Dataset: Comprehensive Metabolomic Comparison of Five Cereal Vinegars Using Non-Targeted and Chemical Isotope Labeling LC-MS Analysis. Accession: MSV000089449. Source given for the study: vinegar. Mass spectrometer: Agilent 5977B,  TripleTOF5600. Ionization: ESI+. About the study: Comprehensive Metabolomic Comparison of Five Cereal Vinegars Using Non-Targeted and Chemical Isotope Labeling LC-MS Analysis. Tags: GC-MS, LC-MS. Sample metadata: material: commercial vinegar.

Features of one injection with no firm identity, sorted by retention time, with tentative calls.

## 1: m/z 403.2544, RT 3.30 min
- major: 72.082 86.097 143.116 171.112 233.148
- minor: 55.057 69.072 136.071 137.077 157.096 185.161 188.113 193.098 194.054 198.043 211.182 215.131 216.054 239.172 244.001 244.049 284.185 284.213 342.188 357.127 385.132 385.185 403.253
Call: Tentative composition C18H35N4O6+.

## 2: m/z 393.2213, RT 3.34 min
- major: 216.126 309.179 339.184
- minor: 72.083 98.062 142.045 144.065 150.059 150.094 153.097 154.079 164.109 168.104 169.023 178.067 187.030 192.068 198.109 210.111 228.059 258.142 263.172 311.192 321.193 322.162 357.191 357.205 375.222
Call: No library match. Formula: undetermined. By mass alone: 144.065 C6H10NO3+.

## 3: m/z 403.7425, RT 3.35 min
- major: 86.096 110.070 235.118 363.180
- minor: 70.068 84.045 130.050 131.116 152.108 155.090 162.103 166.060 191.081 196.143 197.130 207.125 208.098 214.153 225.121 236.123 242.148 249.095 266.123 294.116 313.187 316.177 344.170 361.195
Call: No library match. Formula: undetermined. By mass alone: 152.108 C9H14NO+, 130.050 C5H8NO3+, 86.096 C5H12N+, 84.045 C4H6NO+. Possible markers: 86.096 (leucine or isoleucine immonium).
